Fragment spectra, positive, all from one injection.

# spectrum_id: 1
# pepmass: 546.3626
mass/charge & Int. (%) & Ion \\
151.076 & 2.9 &  \\
169.048 & 7.5 & C8H9O4+ \\
177.054 & 16.8 & C10H9O3+ \\
178.059 & 2.7 &  \\
179.068 & 17.9 &  \\
195.066 & 6.2 & C10H11O4+ \\
205.048 & 9.3 & C11H9O4+ \\
207.065 & 21.6 & C11H11O4+ \\
208.067 & 2.8 &  \\
213.075 & 2.7 &  \\
221.115 & 2.2 &  \\
223.059 & 57.3 & C11H11O5+ \\
224.062 & 4.5 &  \\
225.073 & 3.4 &  \\
233.044 & 5.9 & C12H9O5+ \\
241.069 & 13.3 & C11H13O6+ \\
251.054 & 100.0 & C12H11O6+ \\
252.058 & 13.2 &  \\
253.056 & 3.0 &  \\
269.065 & 26.5 & C12H13O7+ \\
270.069 & 6.6 &  \\
279.123 & 17.5 & C15H19O5+ \\
297.133 & 6.8 & C15H21O6+ \\
307.114 & 11.4 &  \\
325.126 & 13.6 &  \\
353.196 & 2.8 &  \\
381.187 & 5.6 &  \\
382.189 & 2.2 &  \\
Interpretation: C28H52NO9+; most likely C28H48O9 as [M+NH4]+. No structure assigned. Retention 8.7 min.

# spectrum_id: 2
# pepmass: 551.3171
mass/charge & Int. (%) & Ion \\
175.021 & 0.7 & C4H8NaO6+ \\
179.063 & 1.0 &  \\
223.063 & 1.0 &  \\
224.067 & 0.7 &  \\
225.065 & 1.2 &  \\
239.128 & 0.7 & C13H19O4+ \\
261.109 & 1.0 & C13H18NaO4+ \\
337.109 & 0.7 &  \\
347.183 & 0.7 & C18H28NaO5+ \\
393.186 & 1.5 & C19H30NaO7+ \\
395.201 & 1.2 & C19H32NaO7+ \\
419.172 & 0.7 &  \\
421.179 & 2.4 &  \\
437.179 & 0.9 & C20H30NaO9+ \\
439.194 & 0.7 & C20H32NaO9+ \\
449.249 & 15.4 & C23H38NaO7+ \\
450.253 & 3.7 &  \\
451.264 & 8.7 & C23H40NaO7+ \\
452.270 & 2.3 &  \\
477.243 & 10.0 & C24H38NaO8+ loss of C4H10O \\
478.244 & 2.6 &  \\
479.245 & 0.9 &  \\
493.238 & 1.5 & C24H38NaO9+ loss of C4H10 \\
494.240 & 0.8 &  \\
495.257 & 7.5 & C24H40NaO9+ loss of C4H8 \\
496.255 & 2.3 &  \\
549.299 & 5.7 &  \\
551.317 & 100.0 & C28H48NaO9+ precursor \\
Interpretation: C28H48NaO9+; most likely C28H48O9 as [M+Na]+. No structure assigned. This ion alone may not settle the call. Retention 8.7 min.

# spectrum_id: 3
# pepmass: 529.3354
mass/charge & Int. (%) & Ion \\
141.053 & 4.7 &  \\
151.075 & 8.7 & C9H11O2+ \\
169.050 & 6.8 & C8H9O4+ \\
177.054 & 40.7 & C10H9O3+ \\
178.059 & 3.3 &  \\
179.069 & 30.9 & C10H11O3+ \\
195.064 & 9.3 & C10H11O4+ \\
197.089 & 2.7 &  \\
205.049 & 11.1 & C11H9O4+ \\
207.066 & 13.3 & C11H11O4+ \\
208.063 & 2.6 &  \\
213.079 & 4.8 &  \\
221.116 & 5.6 & C13H17O3+ \\
223.059 & 100.0 & C11H11O5+ \\
224.062 & 12.6 &  \\
233.046 & 6.4 &  \\
241.068 & 20.2 &  \\
251.055 & 76.6 & C12H11O6+ \\
251.128 & 3.6 &  \\
252.055 & 11.1 &  \\
269.065 & 19.3 & C12H13O7+ \\
270.073 & 2.9 &  \\
279.119 & 10.4 &  \\
280.126 & 3.4 &  \\
297.131 & 4.5 &  \\
307.113 & 4.7 &  \\
325.126 & 7.3 &  \\
527.389 & 4.3 &  \\
Interpretation: Tentative composition C28H49O9+. This ion alone may not settle the call. Retention 8.8 min.

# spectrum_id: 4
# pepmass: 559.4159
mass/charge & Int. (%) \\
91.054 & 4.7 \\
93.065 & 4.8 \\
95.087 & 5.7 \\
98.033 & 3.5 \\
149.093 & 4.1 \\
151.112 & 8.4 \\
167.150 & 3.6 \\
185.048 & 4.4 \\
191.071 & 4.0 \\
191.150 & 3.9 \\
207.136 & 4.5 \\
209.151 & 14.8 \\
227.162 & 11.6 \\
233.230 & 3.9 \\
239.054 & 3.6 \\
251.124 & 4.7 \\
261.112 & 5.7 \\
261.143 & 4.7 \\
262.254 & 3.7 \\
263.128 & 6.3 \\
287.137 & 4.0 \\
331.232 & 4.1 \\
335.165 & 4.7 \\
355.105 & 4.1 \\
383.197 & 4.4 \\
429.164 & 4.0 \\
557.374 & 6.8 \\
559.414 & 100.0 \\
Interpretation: Fragments with one fitting formula: 151.112 C10H15O+, 91.054 C7H7+. Retention 8.8 min.

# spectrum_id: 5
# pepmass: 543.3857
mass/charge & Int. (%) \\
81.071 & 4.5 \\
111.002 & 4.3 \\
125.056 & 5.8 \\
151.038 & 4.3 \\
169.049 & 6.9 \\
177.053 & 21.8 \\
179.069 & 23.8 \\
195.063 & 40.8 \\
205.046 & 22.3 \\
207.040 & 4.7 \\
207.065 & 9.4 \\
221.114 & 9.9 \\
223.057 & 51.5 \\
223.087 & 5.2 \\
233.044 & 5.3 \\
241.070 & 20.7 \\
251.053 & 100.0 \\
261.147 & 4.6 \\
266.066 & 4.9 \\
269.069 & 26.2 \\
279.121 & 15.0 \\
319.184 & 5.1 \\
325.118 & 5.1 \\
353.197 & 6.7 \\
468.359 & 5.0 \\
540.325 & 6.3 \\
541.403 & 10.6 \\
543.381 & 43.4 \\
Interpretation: Tentative composition C28H56NaO8+. This ion alone may not settle the call. Retention 8.8 min.

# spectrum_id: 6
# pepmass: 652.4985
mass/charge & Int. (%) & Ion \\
95.086 & 1.1 &  \\
133.087 & 1.3 &  \\
177.111 & 2.6 &  \\
291.264 & 1.3 &  \\
309.278 & 100.0 & C20H37O2+ \\
310.281 & 19.3 &  \\
311.283 & 3.5 &  \\
337.103 & 28.1 &  \\
338.108 & 5.8 &  \\
339.114 & 1.2 &  \\
649.430 & 1.2 &  \\
Interpretation: [M+NH4]+ of C34H66O10; a weak lead is CCCCCCCCC=CCCCCCCCC(=O)OCCOCCOCCOCCOCCOCCOCCOCCO or something close to it. Class: Fatty Acyls. Retention 8.8 min.
Candidates for C34H66O10 [M+NH4]+, with the chance of each: CCCCCCCCC=CCCCCCCCC(=O)OCCOCCOCCOCCOCCOCCOCCOCCO, p=0.59; none of these, p=0.41

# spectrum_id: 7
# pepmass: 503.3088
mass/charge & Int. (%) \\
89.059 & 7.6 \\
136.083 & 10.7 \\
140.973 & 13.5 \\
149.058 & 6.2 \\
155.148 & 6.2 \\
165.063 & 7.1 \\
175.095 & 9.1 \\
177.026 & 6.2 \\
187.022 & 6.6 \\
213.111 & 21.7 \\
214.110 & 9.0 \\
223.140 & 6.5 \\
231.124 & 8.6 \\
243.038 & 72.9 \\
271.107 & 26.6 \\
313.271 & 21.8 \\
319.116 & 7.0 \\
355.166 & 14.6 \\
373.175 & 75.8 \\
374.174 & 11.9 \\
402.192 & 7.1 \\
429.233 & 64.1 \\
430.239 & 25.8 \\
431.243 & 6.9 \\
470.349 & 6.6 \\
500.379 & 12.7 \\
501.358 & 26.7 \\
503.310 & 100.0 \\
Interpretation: No confident match or formula. Retention 8.9 min.

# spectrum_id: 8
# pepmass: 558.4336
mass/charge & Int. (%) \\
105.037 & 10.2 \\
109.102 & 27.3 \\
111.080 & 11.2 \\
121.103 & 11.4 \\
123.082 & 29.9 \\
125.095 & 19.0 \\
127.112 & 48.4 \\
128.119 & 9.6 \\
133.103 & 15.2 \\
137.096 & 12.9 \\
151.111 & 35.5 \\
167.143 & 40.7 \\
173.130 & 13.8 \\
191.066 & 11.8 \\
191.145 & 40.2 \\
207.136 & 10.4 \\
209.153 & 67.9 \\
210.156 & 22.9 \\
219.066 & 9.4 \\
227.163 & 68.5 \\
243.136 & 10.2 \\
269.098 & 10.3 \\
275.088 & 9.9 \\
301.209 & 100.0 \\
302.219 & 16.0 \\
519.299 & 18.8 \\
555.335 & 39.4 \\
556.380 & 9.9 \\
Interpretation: Tentative composition C31H60NO7+. A better scan would help confirm this. Retention 8.9 min.

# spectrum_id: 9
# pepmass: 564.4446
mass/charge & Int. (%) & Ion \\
95.085 & 1.2 &  \\
133.081 & 1.3 &  \\
165.088 & 2.6 &  \\
166.090 & 1.0 &  \\
195.087 & 1.4 &  \\
207.099 & 7.9 &  \\
207.134 & 29.3 &  \\
208.146 & 3.3 &  \\
247.239 & 1.0 &  \\
249.146 & 2.1 &  \\
251.123 & 8.5 &  \\
252.128 & 1.9 &  \\
267.157 & 4.3 &  \\
283.177 & 1.2 &  \\
309.277 & 100.0 & C20H37O2+ \\
310.280 & 17.6 &  \\
409.251 & 1.3 &  \\
505.265 & 1.5 &  \\
Interpretation: [M+NH4]+ of C30H58O8; a weak lead is CCCCCCCCC=CCCCCCCCC(=O)OCCOCCOCCOCCOCCOCCO or something close to it. Retention 8.9 min.
Candidates for C30H58O8 [M+NH4]+, with the chance of each: CCCCCCCCC=CCCCCCCCC(=O)OCCOCCOCCOCCOCCOCCO, p=0.65; none of these, p=0.35

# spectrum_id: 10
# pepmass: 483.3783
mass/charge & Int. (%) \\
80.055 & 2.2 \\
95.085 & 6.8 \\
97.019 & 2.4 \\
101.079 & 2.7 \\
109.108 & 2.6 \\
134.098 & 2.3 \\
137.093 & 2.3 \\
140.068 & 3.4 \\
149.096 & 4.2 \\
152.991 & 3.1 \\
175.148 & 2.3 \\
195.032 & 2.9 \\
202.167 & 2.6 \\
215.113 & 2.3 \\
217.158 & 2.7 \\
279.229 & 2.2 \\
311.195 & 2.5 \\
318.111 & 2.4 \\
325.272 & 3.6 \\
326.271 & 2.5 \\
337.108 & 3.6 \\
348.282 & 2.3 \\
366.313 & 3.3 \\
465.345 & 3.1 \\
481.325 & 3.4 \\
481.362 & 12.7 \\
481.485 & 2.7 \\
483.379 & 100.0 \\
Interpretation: Tentative composition C30H52NaO3+. A better scan would help confirm this. Retention 8.9 min.

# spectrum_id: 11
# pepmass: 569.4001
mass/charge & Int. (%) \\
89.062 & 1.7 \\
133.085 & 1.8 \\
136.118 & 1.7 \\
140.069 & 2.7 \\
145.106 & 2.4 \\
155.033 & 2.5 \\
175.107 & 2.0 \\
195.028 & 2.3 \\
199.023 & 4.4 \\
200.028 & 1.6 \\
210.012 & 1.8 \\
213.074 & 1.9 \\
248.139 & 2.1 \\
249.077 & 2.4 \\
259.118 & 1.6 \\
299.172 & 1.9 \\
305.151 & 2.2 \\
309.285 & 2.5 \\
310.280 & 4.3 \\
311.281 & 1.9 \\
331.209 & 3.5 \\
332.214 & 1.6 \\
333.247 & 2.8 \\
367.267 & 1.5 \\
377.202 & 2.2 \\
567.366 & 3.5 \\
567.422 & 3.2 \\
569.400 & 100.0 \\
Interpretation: The ion is C30H58NaO8+. This ion alone may not settle the call. Retention 9.0 min.

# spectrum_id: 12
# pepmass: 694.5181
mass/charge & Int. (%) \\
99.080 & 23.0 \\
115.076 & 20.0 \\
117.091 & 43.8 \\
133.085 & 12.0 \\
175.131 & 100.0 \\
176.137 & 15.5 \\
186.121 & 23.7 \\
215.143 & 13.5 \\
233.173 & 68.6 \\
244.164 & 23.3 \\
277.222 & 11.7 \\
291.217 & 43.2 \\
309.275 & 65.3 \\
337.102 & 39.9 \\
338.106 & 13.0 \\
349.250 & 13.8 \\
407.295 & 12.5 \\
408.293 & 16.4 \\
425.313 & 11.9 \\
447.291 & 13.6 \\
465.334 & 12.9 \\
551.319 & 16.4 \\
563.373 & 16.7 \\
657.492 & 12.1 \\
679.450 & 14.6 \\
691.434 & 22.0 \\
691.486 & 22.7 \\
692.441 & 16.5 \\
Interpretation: Fragments with one fitting formula: 117.091 C6H13O2+, 115.076 C6H11O2+. Retention 9.0 min.

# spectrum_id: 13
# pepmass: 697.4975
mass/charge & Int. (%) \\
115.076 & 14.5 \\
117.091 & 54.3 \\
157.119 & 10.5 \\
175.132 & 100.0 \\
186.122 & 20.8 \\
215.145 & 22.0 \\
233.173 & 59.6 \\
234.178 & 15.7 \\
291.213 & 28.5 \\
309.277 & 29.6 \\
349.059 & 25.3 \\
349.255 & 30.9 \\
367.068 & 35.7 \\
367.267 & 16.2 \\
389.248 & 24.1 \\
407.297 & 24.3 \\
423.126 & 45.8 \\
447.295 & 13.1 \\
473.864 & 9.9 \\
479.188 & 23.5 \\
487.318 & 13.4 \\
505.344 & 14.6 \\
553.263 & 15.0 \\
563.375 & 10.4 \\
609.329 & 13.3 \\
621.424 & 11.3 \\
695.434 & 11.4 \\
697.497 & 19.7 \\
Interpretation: Fragments with one fitting formula: 117.091 C6H13O2+, 115.076 C6H11O2+. Retention 9.0 min.

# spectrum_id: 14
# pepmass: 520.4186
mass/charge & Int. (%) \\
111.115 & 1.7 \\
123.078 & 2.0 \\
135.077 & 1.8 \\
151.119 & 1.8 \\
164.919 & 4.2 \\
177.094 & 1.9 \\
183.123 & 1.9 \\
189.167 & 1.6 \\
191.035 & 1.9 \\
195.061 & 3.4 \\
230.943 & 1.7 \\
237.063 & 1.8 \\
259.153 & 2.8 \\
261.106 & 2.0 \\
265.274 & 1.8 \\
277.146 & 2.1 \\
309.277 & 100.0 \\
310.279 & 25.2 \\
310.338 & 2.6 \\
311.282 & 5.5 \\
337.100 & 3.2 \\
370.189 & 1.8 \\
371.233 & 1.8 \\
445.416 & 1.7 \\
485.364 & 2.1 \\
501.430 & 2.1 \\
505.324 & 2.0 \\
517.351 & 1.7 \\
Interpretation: The ion is C28H58NO7+. A better scan would help confirm this. Much of the strong signal is not assigned to this ion. Retention 9.0 min.

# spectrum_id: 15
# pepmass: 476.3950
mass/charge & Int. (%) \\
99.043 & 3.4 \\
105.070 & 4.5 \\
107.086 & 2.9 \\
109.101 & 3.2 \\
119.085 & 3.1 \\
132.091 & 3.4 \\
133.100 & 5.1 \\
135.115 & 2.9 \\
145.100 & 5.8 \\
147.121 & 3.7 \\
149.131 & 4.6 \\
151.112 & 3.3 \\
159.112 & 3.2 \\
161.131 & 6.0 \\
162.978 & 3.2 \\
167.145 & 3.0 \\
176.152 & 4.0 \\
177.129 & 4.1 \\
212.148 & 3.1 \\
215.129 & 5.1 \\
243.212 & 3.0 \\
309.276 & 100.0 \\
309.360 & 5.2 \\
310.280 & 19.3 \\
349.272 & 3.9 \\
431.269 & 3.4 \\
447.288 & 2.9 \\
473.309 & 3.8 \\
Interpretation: Tentative composition C26H54NO6+. A better scan would help confirm this. Much of the strong signal is not assigned to this ion. Retention 9.0 min.

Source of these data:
Sample origin: Homo sapiens
MS platform: maXis
Study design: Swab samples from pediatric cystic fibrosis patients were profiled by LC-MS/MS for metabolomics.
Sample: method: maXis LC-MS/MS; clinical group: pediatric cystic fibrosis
Title: Pediatric CF samples
